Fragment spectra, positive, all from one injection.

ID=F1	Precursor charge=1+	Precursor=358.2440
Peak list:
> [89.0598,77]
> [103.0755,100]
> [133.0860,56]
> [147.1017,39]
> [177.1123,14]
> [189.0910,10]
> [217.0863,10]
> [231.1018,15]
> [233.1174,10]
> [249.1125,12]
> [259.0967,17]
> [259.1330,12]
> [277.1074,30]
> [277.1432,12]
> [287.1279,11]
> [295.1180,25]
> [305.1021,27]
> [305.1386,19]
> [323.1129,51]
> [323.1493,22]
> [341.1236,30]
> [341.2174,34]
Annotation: [M+NH4]+ of C15H32O8; a weak lead is COCCOCCOCCOCCOCCOCCOCCO or something close to it. Class: Organooxygen compounds. (p = 0.51). Retention 4.0 min.
Possible structures for C15H32O8 [M+NH4]+ (probability): 0.40 COCCOCCOCCOCCOCCOCCOCCO; 0.60 none of these
Peak assignments: 89.0598 = C4H9O2+; 103.0755 = C5H11O2+; 133.0860 = C6H13O3+; 147.1017 = C7H15O3+; 177.1123 = C8H17O4+; 189.0910 = C12H13O2+; 341.2174 = C15H33O8+

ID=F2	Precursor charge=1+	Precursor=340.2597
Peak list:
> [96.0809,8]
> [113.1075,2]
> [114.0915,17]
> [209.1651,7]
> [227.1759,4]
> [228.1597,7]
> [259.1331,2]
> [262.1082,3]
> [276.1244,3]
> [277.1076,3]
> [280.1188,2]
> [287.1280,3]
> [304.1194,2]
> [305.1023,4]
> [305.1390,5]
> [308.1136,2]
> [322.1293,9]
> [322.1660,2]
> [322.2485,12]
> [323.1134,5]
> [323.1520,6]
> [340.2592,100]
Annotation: Likely formula C18H33N3O3 ([M+H]+, ion C18H34N3O3+). Retention 4.1 min.

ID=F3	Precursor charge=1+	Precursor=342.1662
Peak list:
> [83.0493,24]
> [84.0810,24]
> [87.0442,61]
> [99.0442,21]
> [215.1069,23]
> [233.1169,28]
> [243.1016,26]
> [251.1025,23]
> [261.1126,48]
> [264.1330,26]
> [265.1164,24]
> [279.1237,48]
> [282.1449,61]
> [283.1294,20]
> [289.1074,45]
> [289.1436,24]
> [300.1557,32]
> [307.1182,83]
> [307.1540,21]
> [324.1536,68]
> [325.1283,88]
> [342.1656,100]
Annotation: Likely formula C15H23N3O6 ([M+H]+, ion C15H24N3O6+). Retention 4.1 min.

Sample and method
Source given for the study: environmental samples
Acquired on: Q Exactive
Study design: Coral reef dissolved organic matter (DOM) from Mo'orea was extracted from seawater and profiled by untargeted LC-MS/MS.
Material: seawater DOM (PPL extract)
Method: Q Exactive LC-MS/MS, PPL extract
Setting: coral reef, Mo'orea
Title: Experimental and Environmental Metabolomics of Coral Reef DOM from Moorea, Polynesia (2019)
